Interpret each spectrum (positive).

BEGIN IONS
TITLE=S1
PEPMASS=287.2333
127.112 26 C8H15O+ from *C(=O)CCCCCCC
128.117 4
184.170 100 C11H22NO+ from *CCCNC(=O)CCCCCCC
185.174 15
186.176 4
END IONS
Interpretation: Likely carboxymethyl-dimethyl-[3-(octanoylamino)propyl]azanium, CCCCCCCC(=O)NCCC[N+](C)(C)CC(=O)[O-] (C15H30N2O3, [M+H]+). Confidence 0.82. tR 260 s.
Candidates for C15H30N2O3 [M+H]+, with the chance of each: carboxymethyl-dimethyl-[3-(octanoylamino)propyl]azanium, CCCCCCCC(=O)NCCC[N+](C)(C)CC(=O)[O-], p=82%; other, p=18%

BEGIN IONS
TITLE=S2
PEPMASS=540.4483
127.150 7 C9H19+
133.087 100
134.090 9
177.113 65
178.118 7
195.120 8 C8H19O5+
197.227 16 C14H29+
221.139 25
239.148 8 C10H23O6+
241.251 10 C16H33O+
283.177 14
285.277 12 C18H37O2+
311.297 7
327.201 46 C14H31O8+
328.208 9
523.418 31 C28H59O8+
524.424 13
540.454 7
END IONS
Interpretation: Ion C28H62NO8+, likely [M+NH4]+ of C28H58O8; structure open. Class: Organooxygen compounds. Confidence 0.80. tR 572 s.
Candidates for C28H58O8 [M+NH4]+, with the chance of each: CCCCCCCCCCCCCCOCCOCCOCCOCCOCCOCCOCCO, p=51%; CCCCCCCCCCCCC(C)OCCOCCOCCOCCOCCOCCOCCO (in silico), p=3%; other, p=46%

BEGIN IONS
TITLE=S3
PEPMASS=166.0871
91.056 8 C7H7+
92.059 6
93.069 6 C7H9+
102.048 5
103.055 75 C8H7+
104.057 9
105.061 4
118.066 10 C8H8N+
120.081 100 C8H10N+
121.086 11
END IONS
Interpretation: [M+H]+ of C9H11NO2; a weak lead is Phenylalanine, NC(Cc1ccccc1)C(=O)O or something close to it. Confidence 0.53. tR 50 s.
Candidates for C9H11NO2 [M+H]+, with the chance of each: Phenylalanine, NC(Cc1ccccc1)C(=O)O, p=35%; other, p=65%

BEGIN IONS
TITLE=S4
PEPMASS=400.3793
311.296 100 C20H39O2+
312.298 20
400.379 8 C24H50NO3+ (precursor)
END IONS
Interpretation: [M]+ of C24H50NO3; a weak lead is 2-hydroxyethyl-dimethyl-(2-octadecanoyloxyethyl)azanium, CCCCCCCCCCCCCCCCCC(=O)OCC[N+](C)(C)CCO or something close to it. Confidence 0.59. tR 540 s.
Candidates for C24H50NO3 [M]+, with the chance of each: 2-hydroxyethyl-dimethyl-(2-octadecanoyloxyethyl)azanium, CCCCCCCCCCCCCCCCCC(=O)OCC[N+](C)(C)CCO, p=59%; other, p=41%

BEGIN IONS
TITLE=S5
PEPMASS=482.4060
127.149 9 C9H19+
133.087 100
134.089 27
151.101 11
177.113 76
178.117 12
183.211 13 C13H27+
195.123 31 C8H19O5+
221.139 14
239.151 19
271.265 9
283.178 86 C12H27O7+
284.177 18
315.291 10
379.182 10
421.358 12
465.376 48 C25H53O7+
466.381 11
END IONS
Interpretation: Ion C25H56NO7+, likely [M+NH4]+ of C25H52O7; structure open. Confidence 0.87. tR 547 s.
Candidates for C25H52O7 [M+NH4]+, with the chance of each: CCCCCCCCCCCCCOCCOCCOCCOCCOCCOCCO, p=24%; CCCCCCCCCCCC(C)OCCOCCOCCOCCOCCOCCO (in silico), p=8%; other, p=68%

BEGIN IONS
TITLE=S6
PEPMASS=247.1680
107.061 9 C6H7N2+
124.088 100 C6H10N3+
125.089 7
148.088 33 C8H10N3+
149.090 3
165.114 12 C8H13N4+
189.116 5 C10H13N4+
END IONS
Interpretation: Tentative composition C12H19N6+. Confidence 0.74. tR 854 s.

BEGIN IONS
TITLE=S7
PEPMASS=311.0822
92.049 7 C6H6N+ from *c1ccc(N)cc1
108.045 38 C6H6NO+
126.067 3
127.049 5 C5H7N2O2+
141.053 5
154.062 9
155.068 9
156.012 33 C6H6NO2S+ from *S(=O)(=O)c1ccc(N)cc1
156.078 100 C6H10N3O2+ from *Nc1cc(OC)nc(OC)n1
157.011 4
157.081 12
173.059 12
174.064 4
218.024 10 C6H8N3O4S+ from *S(=O)(=O)Nc1cc(OC)nc(OC)n1
230.081 8
245.105 11 C12H13N4O2+
246.106 5
311.082 13 C12H15N4O4S+ (precursor)
END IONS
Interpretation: Likely Sulfadimethoxine, COc1cc(NS(=O)(=O)c2ccc(N)cc2)nc(OC)n1 (C12H14N4O4S, [M+H]+). Class: Benzene and substituted derivatives. Confidence 0.78. tR 278 s.
Candidates for C12H14N4O4S [M+H]+, with the chance of each: Sulfadimethoxine, COc1cc(NS(=O)(=O)c2ccc(N)cc2)nc(OC)n1, p=78%; sulphamoprine, COc1cc(OC)nc(NS(=O)(=O)c2ccc(N)cc2)n1, p=9%; Sulfadoxine, COc1ncnc(NS(=O)(=O)c2ccc(N)cc2)c1OC, p=5%; other, p=8%

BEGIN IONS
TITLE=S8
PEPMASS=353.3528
230.137 5
309.329 4 C20H41N2+
324.327 4 C21H42NO+
353.352 100 C22H45N2O+ (precursor)
END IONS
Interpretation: Ion C22H45N2O+, likely [M+H]+ of C22H44N2O; structure open. A better scan would help confirm this. Confidence 0.77. tR 509 s.
Candidates, with the chance of each: 2-(2-heptadecyl-4,5-dihydroimidazol-1-yl)ethanol, CCCCCCCCCCCCCCCCCC1=NCCN1CCO as [M+H]+, p=39%; 2-[2-(15-methylhexadecyl)-4,5-dihydroimidazol-1-yl]ethanol, CC(C)CCCCCCCCCCCCCCC1=NCCN1CCO as [M+H]+, p=7%; CCCCCCCCCCCCCCCC1=NCC[N+]1(CC)CCO as [M]+, p=3%; other, p=51%

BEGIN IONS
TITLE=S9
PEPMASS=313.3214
109.098 3
123.118 3
268.263 100 C17H34NO+
269.266 17
313.320 13 C19H41N2O+ (precursor)
END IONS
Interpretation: [M+H]+ of C19H40N2O; probably N-[3-(dimethylamino)propyl]tetradecanamide, CCCCCCCCCCCCCC(=O)NCCCN(C)C or a near isomer. Class: Fatty Acyls. Confidence 0.81. tR 422 s.
Candidates for C19H40N2O [M+H]+, with the chance of each: N-[3-(dimethylamino)propyl]tetradecanamide, CCCCCCCCCCCCCC(=O)NCCCN(C)C, p=81%; other, p=19%

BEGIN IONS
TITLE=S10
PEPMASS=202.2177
90.091 3 C4H12NO+
158.189 11 C10H24N+
202.217 100 C12H28NO+ (precursor)
END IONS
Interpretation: The ion is C12H28NO+. Class: Organonitrogen compounds. Confidence 0.99. tR 265 s.

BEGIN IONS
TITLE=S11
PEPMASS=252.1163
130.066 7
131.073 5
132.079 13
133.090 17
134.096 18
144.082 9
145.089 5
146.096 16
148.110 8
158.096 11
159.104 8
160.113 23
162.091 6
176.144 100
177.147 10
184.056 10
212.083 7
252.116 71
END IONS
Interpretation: Candidate ion formulas, none certain: C12H18N3OS+, score 0.30. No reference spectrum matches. tR 853 s.

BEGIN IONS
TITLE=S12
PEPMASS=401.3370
136.922 11
154.932 5
172.947 6
282.280 100 C18H36NO+
283.282 30
337.129 5
355.147 5
END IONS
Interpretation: Ion C22H45N2O4+, likely [M+H]+ of C22H44N2O4; structure open. Class: Carboxylic acids and derivatives. A better scan would help confirm this. Confidence 0.83. tR 450 s.
Candidates for C22H44N2O4 [M+H]+, with the chance of each: CCCCCCCCCCCCCCCC(=O)NCCN(CCO)CC(=O)O, p=42%; other, p=58%

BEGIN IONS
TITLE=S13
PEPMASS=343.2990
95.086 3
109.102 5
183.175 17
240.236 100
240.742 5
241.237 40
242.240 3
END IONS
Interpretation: The ion is C19H39N2O3+. This ion alone may not settle the call. Much of the strong signal is not assigned to this ion. tR 367 s.

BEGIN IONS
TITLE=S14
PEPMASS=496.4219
117.092 8 C6H13O2+
133.086 100
141.167 5
151.096 9 C6H15O4+
177.112 57
178.115 6
195.122 15 C8H19O5+
197.227 11 C14H29+
221.137 7
239.152 22
241.254 8 C16H33O+
283.174 39 C12H27O7+
284.178 17
285.279 14
435.367 6 C24H51O6+
479.393 25 C26H55O7+
480.397 7
494.562 6
END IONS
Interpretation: Ion C26H58NO7+, likely [M+NH4]+ of C26H54O7; structure open. Class: Organooxygen compounds. A better scan would help confirm this. Confidence 0.85. tR 575 s.
Candidates for C26H54O7 [M+NH4]+, with the chance of each: 3,6,9,12,15,18-Hexaoxadotriacontan-1-ol, CCCCCCCCCCCCCCOCCOCCOCCOCCOCCOCCO, p=42%; other, p=58%

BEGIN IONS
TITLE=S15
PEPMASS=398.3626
309.279 100 C20H37O2+
310.284 25
311.282 3
339.225 4
398.364 12 C24H48NO3+ (precursor)
END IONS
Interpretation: [M]+ of C24H48NO3; a weak lead is CCCCCCCCC=CCCCCCCCC(=O)OCC[N+](C)(C)CCO or something close to it. Class: Fatty Acyls. Confidence 0.58. tR 506 s.
Candidates for C24H48NO3 [M]+, with the chance of each: CCCCCCCCC=CCCCCCCCC(=O)OCC[N+](C)(C)CCO, p=58%; other, p=42%

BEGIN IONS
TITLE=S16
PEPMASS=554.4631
127.149 10 C9H19+
133.086 100
134.089 13
141.164 8 C10H21+
155.179 6 C11H23+
177.113 51
178.115 8
195.124 7 C8H19O5+
211.241 16 C15H31+
221.138 12
239.152 6
283.173 13 C12H27O7+
299.293 10 C19H39O2+
327.202 29 C14H31O8+
328.209 6
343.318 8
537.432 29 C29H61O8+
538.436 6
END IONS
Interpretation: [M+NH4]+ of C29H60O8; a weak lead is CCCCCCCCCCCCCCCOCCOCCOCCOCCOCCOCCOCCO or something close to it. Class: Organooxygen compounds. Confidence 0.55. tR 601 s.
Candidates for C29H60O8 [M+NH4]+, with the chance of each: CCCCCCCCCCCCCCCOCCOCCOCCOCCOCCOCCOCCO, p=55%; other, p=45%

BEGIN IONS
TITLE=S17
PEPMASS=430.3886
311.293 100 C20H39O2+
312.301 20
313.304 5
428.272 9
428.376 6
430.389 8 C25H52NO4+ (precursor)
END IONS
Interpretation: [M]+ of C25H52NO4; a weak lead is bis(2-hydroxyethyl)-methyl-(2-octadecanoyloxyethyl)azanium, CCCCCCCCCCCCCCCCCC(=O)OCC[N+](C)(CCO)CCO or something close to it. Confidence 0.62. tR 532 s.
Candidates, with the chance of each: bis(2-hydroxyethyl)-methyl-(2-octadecanoyloxyethyl)azanium, CCCCCCCCCCCCCCCCCC(=O)OCC[N+](C)(CCO)CCO as [M]+, p=62%; 2-(2-prop-2-enoxyethoxy)ethyl octadecanoate, C=CCOCCOCCOC(=O)CCCCCCCCCCCCCCCCC as [M+NH4]+, p=4%; 2-[2-[2-(methylamino)ethoxy]ethoxy]ethyl octadecanoate, CCCCCCCCCCCCCCCCCC(=O)OCCOCCOCCNC as [M+H]+, p=3%; other, p=31%

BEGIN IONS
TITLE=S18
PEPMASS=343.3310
255.231 7 C16H31O2+
256.234 4
282.279 100 C18H36NO+
283.283 18
284.283 4
326.304 10 C20H40NO2+
327.309 3
343.330 4 C20H43N2O2+ (precursor)
END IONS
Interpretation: Ion C20H43N2O2+, likely [M+H]+ of C20H42N2O2; structure open. Confidence 0.99. tR 450 s.
Candidates for C20H42N2O2 [M+H]+, with the chance of each: N-[2-(2-hydroxyethylamino)ethyl]hexadecanamide, CCCCCCCCCCCCCCCC(=O)NCCNCCO, p=30%; CCCCCCCCCCCCCCCC(=O)N(CCN)CCO (in silico), p=9%; other, p=61%

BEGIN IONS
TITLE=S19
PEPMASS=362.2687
126.053 13 C4H9NNaO2+
183.174 7 C12H23O+
240.232 100 C15H30NO+
241.233 6
262.215 25
307.271 60
337.259 5
353.245 6
355.262 5
END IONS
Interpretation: Tentative composition C20H37NNaO3+. This ion alone may not settle the call. Confidence 0.63. tR 368 s.

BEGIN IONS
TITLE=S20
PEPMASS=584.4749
111.117 10 C8H15+
133.086 100 C6H13O3+
134.092 12
141.164 12 C10H21+
177.113 88 C8H17O4+
178.117 11
197.226 18 C14H29+
198.229 10
221.138 23 C10H21O5+
239.152 12
241.252 21 C16H33O+
283.173 11 C12H27O7+
285.281 23 C18H37O2+
327.202 20 C14H31O8+
329.305 19
371.226 44 C16H35O9+
567.446 58 C30H63O9+
568.451 19
END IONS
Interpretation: [M+NH4]+ of C30H62O9; a weak lead is CCCCCCCCCCCCCCOCCOCCOCCOCCOCCOCCOCCOCCO or something close to it. Class: Organooxygen compounds. Confidence 0.52. tR 571 s.
Candidates for C30H62O9 [M+NH4]+, with the chance of each: CCCCCCCCCCCCCCOCCOCCOCCOCCOCCOCCOCCOCCO, p=52%; other, p=48%

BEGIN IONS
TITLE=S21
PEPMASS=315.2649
95.085 2
137.134 3
155.143 19 C10H19O+
156.148 2
212.202 100 C13H26NO+
213.204 26
214.205 3
END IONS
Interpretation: Tentatively 2-[3-(decanoylamino)propyl-dimethylazaniumyl]acetate, CCCCCCCCCC(=O)NCCC[N+](C)(C)CC(=O)[O-] (C17H34N2O3, [M+H]+). Confidence 0.53. tR 320 s.
Candidates for C17H34N2O3 [M+H]+, with the chance of each: 2-[3-(decanoylamino)propyl-dimethylazaniumyl]acetate, CCCCCCCCCC(=O)NCCC[N+](C)(C)CC(=O)[O-], p=53%; other, p=47%

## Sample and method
Organism listed for the study: Homo sapiens
MS platform: maXis
Health: no asthma
Material: child mattress dust
Title: Mattress Dust
Tags: asthma
